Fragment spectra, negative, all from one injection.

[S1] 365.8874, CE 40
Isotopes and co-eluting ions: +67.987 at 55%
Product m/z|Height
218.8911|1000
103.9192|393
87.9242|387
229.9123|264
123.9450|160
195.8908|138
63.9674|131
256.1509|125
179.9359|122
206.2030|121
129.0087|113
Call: Reads as inorganic or metal-containing ion. Retention 7.7 min.

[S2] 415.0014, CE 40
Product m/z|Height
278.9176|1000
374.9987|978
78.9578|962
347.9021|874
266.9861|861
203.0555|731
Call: Reads as inorganic or metal-containing ion. The spectrum may be mixed. Retention 7.7 min.

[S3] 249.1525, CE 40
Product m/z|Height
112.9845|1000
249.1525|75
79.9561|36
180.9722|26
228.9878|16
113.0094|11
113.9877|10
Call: Composition C12H25O3S-; not identified further. Some main peaks are unassigned, so the spectrum may be mixed. The spectrum may be mixed. Retention 7.7 min.

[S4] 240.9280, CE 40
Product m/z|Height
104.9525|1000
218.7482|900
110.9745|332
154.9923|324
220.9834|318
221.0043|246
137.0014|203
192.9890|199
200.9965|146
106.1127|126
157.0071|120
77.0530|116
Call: Reads as inorganic or metal-containing ion. The spectrum may be mixed. Retention 7.7 min.

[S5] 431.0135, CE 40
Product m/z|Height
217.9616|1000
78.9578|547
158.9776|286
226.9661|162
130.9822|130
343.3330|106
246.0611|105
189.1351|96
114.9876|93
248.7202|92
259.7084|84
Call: Reads as inorganic or metal-containing ion. The spectrum may be mixed. Retention 7.7 min.

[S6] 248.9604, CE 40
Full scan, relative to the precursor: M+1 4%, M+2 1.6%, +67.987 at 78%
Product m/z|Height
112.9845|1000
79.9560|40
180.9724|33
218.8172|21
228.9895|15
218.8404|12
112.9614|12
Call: Probably not a sample metabolite as such: salt cluster ion, C4O4F6Na-. Retention 7.7 min.

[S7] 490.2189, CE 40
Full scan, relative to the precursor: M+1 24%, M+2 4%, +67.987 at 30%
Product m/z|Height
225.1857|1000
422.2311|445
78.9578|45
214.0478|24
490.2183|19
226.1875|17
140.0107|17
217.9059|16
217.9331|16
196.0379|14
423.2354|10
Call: Tentatively the lipid LPE 14:1 (C19H38NO7P, [M-H+HCOONa]-). This ion alone may not settle the call. Retention 7.7 min.
Fragment ions: 78.9578: O3P- | 225.1857: C14H25O2- | 422.2311: C19H37NO7P- (loss of CHNaO2) | 490.2183: C20H38NNaO9P- (precursor)

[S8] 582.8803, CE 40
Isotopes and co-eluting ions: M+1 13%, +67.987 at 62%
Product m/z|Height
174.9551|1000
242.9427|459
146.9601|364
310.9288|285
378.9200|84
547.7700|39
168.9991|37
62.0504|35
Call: Reads as inorganic or metal-containing ion. Retention 7.7 min.

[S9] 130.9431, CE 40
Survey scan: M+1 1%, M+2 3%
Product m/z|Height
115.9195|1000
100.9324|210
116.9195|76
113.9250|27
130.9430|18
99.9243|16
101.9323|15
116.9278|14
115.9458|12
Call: Reads as inorganic or metal-containing ion. Retention 7.7 min.

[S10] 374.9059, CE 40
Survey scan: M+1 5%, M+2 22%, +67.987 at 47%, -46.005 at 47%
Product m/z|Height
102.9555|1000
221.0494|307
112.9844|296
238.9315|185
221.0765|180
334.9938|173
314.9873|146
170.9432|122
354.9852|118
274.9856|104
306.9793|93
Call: Reads as inorganic or metal-containing ion. A better scan would help confirm this. Retention 7.7 min.

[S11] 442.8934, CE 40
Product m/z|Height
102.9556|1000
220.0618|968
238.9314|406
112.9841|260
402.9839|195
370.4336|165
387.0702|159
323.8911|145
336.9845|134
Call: Reads as inorganic or metal-containing ion. The spectrum may be mixed. Retention 7.7 min.

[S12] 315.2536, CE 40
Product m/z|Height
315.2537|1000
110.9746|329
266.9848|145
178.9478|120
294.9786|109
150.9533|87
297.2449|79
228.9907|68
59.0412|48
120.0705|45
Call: Tentative composition C18H35O4-. The spectrum may be mixed. Retention 7.7 min.

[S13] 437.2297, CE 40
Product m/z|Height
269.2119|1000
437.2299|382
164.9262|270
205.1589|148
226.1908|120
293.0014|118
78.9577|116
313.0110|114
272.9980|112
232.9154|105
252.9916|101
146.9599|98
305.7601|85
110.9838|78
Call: Tentative composition C20H38O8P-. A better scan would help confirm this. The spectrum may be mixed. Retention 7.7 min.
Fragment ions: 78.9577: O3P- | 110.9838: CH4O4P- | 205.1589: C14H21O- | 269.2119: C16H29O3- | 437.2299: C20H38O8P- (precursor)

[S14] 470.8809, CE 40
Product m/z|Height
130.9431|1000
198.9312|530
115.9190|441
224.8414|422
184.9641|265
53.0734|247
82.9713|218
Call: Reads as inorganic or metal-containing ion. The spectrum may be mixed. Retention 7.7 min.

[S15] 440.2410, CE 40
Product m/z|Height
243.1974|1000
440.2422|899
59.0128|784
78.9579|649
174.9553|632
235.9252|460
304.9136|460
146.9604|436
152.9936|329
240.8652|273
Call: Tentative composition C19H39NO8P-. This ion alone may not settle the call. The spectrum may be mixed. Retention 7.7 min.

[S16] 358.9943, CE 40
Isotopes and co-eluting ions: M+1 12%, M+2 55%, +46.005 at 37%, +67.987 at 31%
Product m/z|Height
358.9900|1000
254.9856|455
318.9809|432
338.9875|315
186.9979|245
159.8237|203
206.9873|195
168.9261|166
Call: Reads as inorganic or metal-containing ion. A better scan would help confirm this. Retention 7.7 min.

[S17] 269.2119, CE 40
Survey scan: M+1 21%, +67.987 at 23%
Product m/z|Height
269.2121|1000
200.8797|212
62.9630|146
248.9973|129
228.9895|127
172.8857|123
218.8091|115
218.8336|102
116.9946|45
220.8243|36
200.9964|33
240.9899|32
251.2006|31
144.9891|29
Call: Composition C16H29O3-; not identified further. A better scan would help confirm this. Retention 7.8 min.

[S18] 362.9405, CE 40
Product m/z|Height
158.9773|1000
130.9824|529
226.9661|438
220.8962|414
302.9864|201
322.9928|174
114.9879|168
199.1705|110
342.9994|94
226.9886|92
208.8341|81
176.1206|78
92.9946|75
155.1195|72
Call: Reads as inorganic or metal-containing ion. The spectrum may be mixed. Retention 7.8 min.

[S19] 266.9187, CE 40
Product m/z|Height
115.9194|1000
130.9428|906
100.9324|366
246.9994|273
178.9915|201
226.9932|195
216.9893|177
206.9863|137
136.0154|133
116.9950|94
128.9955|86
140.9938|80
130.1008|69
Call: Reads as metal adduct ion. The spectrum may be mixed. Retention 7.8 min.

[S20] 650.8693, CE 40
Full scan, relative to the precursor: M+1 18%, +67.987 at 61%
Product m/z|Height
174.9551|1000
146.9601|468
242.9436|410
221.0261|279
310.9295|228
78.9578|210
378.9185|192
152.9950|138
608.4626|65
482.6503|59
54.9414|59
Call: Reads as inorganic or metal-containing ion. Retention 7.8 min.

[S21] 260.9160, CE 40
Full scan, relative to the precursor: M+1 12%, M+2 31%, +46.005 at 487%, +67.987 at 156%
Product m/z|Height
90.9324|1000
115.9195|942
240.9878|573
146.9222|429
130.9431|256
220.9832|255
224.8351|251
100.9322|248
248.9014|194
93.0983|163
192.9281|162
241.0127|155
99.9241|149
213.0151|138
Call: Reads as inorganic or metal-containing ion. Retention 7.8 min.

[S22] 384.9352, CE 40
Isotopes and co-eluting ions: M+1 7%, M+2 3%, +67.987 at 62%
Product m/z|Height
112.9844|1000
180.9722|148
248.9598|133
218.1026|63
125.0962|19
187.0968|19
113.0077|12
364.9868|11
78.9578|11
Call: Probably not a sample metabolite as such: salt cluster ion, C6O6F9Na2-. Retention 7.8 min.

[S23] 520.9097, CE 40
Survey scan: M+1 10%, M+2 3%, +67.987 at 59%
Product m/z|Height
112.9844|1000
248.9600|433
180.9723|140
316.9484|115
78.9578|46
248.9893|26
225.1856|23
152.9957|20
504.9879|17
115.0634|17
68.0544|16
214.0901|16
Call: Reads as inorganic or metal-containing ion. Retention 7.8 min.

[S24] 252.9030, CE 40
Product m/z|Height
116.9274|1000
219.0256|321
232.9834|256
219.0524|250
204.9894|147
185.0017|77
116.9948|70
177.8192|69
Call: Reads as inorganic or metal-containing ion. The spectrum may be mixed. Retention 7.8 min.

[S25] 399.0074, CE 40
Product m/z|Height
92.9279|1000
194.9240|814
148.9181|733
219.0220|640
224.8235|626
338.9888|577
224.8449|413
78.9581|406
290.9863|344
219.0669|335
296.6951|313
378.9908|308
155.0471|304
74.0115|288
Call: Reads as inorganic or metal-containing ion. A better scan would help confirm this. The spectrum may be mixed. Retention 7.8 min.

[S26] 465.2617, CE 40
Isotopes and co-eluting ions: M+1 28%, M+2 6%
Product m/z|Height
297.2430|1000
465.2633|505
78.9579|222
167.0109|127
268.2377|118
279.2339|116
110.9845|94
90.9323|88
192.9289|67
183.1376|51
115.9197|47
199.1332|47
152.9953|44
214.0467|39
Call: Ranked ion formulas (unconfirmed): C22H42O8P- (70% of fragment height). The first would be C22H43O8P as [M-H]-. Under C22H42O8P-: fragment formulas: 297.2430 C18H33O3-, 199.1332 C11H19O3-, 183.1376 C11H19O2-, 167.0109 C4H8O5P-, 152.9953 C3H6O5P-, 110.9845 CH4O4P-, 78.9579 O3P-. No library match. Retention 7.8 min.

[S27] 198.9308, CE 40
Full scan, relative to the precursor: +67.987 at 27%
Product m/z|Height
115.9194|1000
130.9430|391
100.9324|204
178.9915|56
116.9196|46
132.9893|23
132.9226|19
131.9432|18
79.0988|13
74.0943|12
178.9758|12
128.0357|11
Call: Reads as inorganic or metal-containing ion. Retention 7.8 min.

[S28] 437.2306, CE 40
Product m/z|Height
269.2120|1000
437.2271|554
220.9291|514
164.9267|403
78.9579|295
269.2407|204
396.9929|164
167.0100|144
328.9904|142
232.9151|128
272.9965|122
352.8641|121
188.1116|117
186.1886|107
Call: Tentative composition C20H38O8P-. A better scan would help confirm this. The spectrum may be mixed. Retention 7.8 min.

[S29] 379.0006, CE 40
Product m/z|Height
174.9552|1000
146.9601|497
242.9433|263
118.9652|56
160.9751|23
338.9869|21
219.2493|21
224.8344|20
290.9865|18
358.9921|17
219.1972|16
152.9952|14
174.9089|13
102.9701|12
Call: Reads as inorganic or metal-containing ion. The spectrum may be mixed. Retention 7.8 min.

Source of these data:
Organism: Edwardsiella tarda
Instrument: Agilent 6470A
Preparation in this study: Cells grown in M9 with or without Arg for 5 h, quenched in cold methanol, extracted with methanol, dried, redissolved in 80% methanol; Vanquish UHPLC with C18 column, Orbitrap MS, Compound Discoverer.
Strain: ATCC 15947
Material: Bacterial cells
Treatment: exogenous L-arginine
Time: 5 h
Medium: M9 minimal medium
Dataset: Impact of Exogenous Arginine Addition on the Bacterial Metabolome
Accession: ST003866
